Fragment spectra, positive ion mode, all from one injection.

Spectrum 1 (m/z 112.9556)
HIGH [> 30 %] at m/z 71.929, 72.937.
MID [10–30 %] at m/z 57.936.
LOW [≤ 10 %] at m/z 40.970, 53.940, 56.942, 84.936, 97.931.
Reads as inorganic or metal-containing ion. Estimated probability 0.80.

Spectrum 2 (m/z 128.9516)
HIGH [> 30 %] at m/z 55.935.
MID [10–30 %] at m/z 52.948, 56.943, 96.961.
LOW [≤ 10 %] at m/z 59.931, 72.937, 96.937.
Reads as inorganic or metal-containing ion. Estimated probability 0.80.

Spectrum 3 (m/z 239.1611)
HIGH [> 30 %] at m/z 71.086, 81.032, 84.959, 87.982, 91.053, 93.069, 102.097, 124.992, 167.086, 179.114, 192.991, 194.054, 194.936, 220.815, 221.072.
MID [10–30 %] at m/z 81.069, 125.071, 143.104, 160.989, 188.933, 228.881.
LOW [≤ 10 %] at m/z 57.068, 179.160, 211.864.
Small ions: 93.069 C7H9+, 91.053 C7H7+, 71.086 C5H11+.

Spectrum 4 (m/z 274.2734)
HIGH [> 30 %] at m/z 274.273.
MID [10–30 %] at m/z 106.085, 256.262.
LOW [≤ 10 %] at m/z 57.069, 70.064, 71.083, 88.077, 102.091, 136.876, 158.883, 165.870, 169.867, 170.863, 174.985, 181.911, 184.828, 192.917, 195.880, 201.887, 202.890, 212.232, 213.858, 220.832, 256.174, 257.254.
[M+H]+ of C16H35NO2; a weak lead is Lauryldiethanolamine, CCCCCCCCCCCCN(CCO)CCO or something close to it.

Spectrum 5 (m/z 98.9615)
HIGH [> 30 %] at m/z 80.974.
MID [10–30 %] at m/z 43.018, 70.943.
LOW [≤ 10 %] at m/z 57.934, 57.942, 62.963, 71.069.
Reads as inorganic or metal-containing ion. Estimated probability 0.80.

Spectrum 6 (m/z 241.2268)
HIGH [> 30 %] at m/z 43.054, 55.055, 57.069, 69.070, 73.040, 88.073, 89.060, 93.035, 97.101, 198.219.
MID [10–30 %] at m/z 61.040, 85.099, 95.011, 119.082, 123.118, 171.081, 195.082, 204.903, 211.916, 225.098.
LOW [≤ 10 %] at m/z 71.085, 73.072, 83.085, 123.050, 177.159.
Tentative composition C14H29N2O+. Estimated probability 0.55.
Peaks: m/z 97.101 C7H13+; m/z 83.085 C6H11+; m/z 73.040 C2H5N2O+; m/z 69.070 C5H9+; m/z 57.069 C4H9+; m/z 55.055 C4H7+; m/z 43.054 C3H7+

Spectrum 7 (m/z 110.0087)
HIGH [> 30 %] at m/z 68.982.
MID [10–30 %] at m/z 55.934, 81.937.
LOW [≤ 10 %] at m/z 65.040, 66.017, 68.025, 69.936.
Reads as inorganic or metal-containing ion. Estimated probability 0.80.

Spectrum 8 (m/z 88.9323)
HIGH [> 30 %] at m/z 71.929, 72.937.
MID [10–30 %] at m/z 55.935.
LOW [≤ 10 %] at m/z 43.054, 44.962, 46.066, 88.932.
Reads as inorganic or metal-containing ion. Estimated probability 0.80.

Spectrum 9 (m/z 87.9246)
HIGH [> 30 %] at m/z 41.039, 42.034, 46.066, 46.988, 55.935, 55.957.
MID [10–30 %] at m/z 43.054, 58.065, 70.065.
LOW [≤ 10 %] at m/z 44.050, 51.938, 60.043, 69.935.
Not annotated.

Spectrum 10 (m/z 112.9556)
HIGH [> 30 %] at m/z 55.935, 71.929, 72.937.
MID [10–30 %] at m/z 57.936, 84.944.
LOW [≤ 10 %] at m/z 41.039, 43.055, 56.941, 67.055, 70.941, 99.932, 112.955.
Reads as inorganic or metal-containing ion. Estimated probability 0.80.

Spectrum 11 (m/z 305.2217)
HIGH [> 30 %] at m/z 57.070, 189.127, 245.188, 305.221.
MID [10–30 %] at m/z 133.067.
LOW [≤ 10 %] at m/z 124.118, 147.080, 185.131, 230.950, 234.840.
C18H29N2O2+; most likely C18H28N2O2 as [M+H]+. No structure assigned. Estimated probability 0.75.
Peaks: m/z 305.221 C18H29N2O2+ precursor; m/z 245.188 C17H25O+ (loss of CH4N2O); m/z 189.127 C13H17O+; m/z 185.131 C14H17+; m/z 147.080 C10H11O+; m/z 57.070 C4H9+

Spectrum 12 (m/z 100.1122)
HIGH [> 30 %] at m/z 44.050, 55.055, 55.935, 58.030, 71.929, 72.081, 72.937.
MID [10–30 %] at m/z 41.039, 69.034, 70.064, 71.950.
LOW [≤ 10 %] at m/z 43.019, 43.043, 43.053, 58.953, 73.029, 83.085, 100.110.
C6H14N+; most likely C6H13N as [M+H]+. No structure assigned. Much of the strong signal is not assigned to this ion.

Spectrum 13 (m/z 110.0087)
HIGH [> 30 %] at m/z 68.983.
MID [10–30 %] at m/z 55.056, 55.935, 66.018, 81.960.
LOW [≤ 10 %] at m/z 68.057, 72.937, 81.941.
Reads as inorganic or metal-containing ion. Estimated probability 0.80.

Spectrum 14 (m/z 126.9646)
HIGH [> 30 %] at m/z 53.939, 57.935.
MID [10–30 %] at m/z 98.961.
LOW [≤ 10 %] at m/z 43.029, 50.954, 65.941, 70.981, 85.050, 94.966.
Reads as inorganic or metal-containing ion. Estimated probability 0.80.

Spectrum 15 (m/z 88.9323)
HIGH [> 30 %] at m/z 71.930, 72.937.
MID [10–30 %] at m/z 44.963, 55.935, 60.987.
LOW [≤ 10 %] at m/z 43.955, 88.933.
Reads as inorganic or metal-containing ion. Estimated probability 0.80.

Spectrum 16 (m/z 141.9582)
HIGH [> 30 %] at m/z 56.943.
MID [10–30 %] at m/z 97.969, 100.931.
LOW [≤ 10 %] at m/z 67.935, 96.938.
Reads as inorganic or metal-containing ion. Estimated probability 0.80.

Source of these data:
Organism: Homo sapiens
Instrument: 6545 Q-TOF LC/MS
Data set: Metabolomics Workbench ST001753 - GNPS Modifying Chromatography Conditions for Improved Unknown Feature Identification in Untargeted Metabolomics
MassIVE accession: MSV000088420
